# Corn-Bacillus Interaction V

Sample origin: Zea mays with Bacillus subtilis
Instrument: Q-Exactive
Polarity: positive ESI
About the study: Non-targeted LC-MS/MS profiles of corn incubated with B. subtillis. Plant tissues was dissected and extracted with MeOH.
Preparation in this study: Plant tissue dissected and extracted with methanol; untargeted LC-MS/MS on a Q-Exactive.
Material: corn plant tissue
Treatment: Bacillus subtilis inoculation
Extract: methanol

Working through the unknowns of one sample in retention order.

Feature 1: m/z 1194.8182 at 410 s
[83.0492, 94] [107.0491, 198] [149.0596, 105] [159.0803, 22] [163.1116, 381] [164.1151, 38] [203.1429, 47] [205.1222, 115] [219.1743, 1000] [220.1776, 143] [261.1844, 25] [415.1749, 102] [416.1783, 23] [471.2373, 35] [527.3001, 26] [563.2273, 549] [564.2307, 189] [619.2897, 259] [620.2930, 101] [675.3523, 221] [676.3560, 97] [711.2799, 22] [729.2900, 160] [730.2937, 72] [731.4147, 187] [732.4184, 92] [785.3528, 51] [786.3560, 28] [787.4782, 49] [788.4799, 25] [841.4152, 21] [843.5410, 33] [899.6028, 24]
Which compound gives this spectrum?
[M+NH4]+ of C73H108O12, probably Antioxidant 1010, CC(C)(C)c1cc(CCC(=O)OCC(COC(=O)CCc2cc(C(C)(C)C)c(O)c(C(C)(C)C)c2)(COC(=O)CCc2cc(C(C)(C)C)c(O)c(C(C)(C)C)c2)COC(=O)CCc2cc(C(C)(C)C)c(O)c(C(C)(C)C)c2)cc(C(C)(C)C)c1O. Estimated probability 0.84.
Ranked candidates for C73H108O12 [M+NH4]+: Antioxidant 1010, CC(C)(C)c1cc(CCC(=O)OCC(COC(=O)CCc2cc(C(C)(C)C)c(O)c(C(C)(C)C)c2)(COC(=O)CCc2cc(C(C)(C)C)c(O)c(C(C)(C)C)c2)COC(=O)CCc2cc(C(C)(C)C)c(O)c(C(C)(C)C)c2)cc(C(C)(C)C)c1O: 84% | not listed: 16%
Assigned peaks: 83.0492: C5H7O+ | 107.0491: C7H7O+ hydroxybenzyl | 149.0596: C9H9O2+ | 163.1116: C11H15O+ | 203.1429: C14H19O+ | 205.1222: C13H17O2+ | 219.1743: C15H23O+ from *Cc1cc(C(C)(C)C)c(O)c(C(C)(C)C)c1 | 415.1749: C23H27O7+ | 675.3523: C40H51O9+ | 729.2900: C41H45O12+ | 731.4147: C44H59O9+ | 785.3528: C45H53O12+ | 787.4782: C48H67O9+

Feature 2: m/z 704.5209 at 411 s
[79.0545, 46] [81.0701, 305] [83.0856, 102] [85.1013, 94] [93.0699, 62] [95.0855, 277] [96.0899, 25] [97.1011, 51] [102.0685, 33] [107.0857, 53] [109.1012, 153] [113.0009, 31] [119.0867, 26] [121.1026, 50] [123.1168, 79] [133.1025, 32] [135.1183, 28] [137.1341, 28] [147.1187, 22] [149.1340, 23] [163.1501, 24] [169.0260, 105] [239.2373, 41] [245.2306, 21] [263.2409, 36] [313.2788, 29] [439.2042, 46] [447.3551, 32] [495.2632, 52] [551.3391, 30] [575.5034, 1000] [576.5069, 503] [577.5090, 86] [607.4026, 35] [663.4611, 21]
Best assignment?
Ion C38H75NO8P+, likely [M+NH4]+ of C38H71O8P; structure open. Estimated probability 0.97.
Ranked candidates for C38H71O8P [M+NH4]+: CCCCCC=CCC=CCCCCCCCC(=O)OC(COC(=O)CCCCCCCCCCCCCCC)COP(=O)(O)OC: 30% | CCCCCC=CCC=CCCCCCCCC(=O)OCC(COP(=O)(O)OC)OC(=O)CCCCCCCCCCCCCCC (in silico): 4% | not listed: 66%
Assigned peaks: 79.0545: C6H7+ | 81.0701: C6H9+ | 83.0856: C6H11+ | 85.1013: C6H13+ | 93.0699: C7H9+ | 95.0855: C7H11+ | 97.1011: C7H13+ | 107.0857: C8H11+ | 109.1012: C8H13+ | 123.1168: C9H15+ | 169.0260: C4H10O5P+ | 239.2373: C16H31O+ | 575.5034: C37H67O4+ (loss of CH8NO4P)

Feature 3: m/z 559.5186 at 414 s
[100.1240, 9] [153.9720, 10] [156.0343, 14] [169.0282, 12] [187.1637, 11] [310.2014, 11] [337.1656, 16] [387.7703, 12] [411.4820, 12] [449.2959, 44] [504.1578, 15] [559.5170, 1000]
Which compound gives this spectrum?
Composition C34H68N2NaO2+; not identified further. Another ion of the same compound would help confirm this.

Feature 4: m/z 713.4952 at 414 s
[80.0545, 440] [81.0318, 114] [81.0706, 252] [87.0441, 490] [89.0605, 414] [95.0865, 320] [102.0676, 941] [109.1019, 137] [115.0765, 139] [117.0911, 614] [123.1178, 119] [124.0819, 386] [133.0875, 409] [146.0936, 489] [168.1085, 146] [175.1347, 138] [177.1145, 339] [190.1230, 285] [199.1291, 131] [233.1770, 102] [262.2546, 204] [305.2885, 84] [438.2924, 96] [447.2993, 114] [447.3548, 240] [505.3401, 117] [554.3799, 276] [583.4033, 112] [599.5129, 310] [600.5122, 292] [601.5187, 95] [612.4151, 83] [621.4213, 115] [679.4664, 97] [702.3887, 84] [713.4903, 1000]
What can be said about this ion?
Tentative composition C39H71NO8P+. What was isolated is the M+1 isotope of that ion. Estimated probability 0.55.

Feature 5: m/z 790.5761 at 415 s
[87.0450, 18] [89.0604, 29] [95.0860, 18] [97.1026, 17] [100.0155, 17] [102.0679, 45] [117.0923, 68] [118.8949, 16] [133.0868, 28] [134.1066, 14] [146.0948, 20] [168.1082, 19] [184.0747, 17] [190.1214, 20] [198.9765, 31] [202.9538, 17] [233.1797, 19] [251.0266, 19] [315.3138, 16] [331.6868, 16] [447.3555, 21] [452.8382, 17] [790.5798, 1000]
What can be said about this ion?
By mass alone: 95.0860 C7H11+, 89.0604 C4H9O2+. Often a marker: 89.0604 (polyethylene glycol unit); isomers are possible. No formula scored well. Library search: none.

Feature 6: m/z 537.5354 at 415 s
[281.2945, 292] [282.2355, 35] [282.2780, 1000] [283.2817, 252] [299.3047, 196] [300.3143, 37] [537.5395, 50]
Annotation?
Composition C34H69N2O2+; not identified further.

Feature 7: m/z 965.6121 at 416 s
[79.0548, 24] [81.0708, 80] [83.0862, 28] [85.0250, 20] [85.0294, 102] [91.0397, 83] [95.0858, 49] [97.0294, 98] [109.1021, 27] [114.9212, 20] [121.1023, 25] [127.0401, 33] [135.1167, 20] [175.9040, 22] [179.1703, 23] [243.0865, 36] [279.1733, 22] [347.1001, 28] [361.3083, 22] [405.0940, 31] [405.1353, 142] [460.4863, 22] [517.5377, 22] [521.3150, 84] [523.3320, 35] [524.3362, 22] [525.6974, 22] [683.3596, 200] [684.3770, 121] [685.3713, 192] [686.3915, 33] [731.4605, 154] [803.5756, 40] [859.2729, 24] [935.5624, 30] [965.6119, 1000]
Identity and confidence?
Tentative composition C51H91NaO13P+. This scan alone may not settle the call.

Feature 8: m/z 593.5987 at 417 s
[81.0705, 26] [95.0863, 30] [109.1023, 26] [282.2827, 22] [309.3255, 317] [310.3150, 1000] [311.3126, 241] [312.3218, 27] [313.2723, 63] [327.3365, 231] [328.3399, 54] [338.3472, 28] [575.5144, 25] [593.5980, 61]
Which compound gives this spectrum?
Tentative composition C38H77N2O2+. This spectrum alone may not be enough to confirm it. Some main peaks are unassigned, so the spectrum may be mixed.

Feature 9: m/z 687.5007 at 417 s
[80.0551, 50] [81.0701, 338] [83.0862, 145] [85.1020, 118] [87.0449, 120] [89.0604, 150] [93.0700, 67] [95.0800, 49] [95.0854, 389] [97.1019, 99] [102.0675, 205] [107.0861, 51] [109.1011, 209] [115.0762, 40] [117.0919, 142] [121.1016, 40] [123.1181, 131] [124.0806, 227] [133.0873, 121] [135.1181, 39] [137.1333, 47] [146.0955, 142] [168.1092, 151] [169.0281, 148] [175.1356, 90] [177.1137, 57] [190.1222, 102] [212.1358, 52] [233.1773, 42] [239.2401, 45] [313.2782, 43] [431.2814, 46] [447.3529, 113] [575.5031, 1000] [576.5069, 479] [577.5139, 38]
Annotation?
By mass alone: 109.1011 C8H13+, 107.0861 C8H11+, 95.0854 C7H11+, 93.0700 C7H9+, 81.0701 C6H9+. No formula scored well. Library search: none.
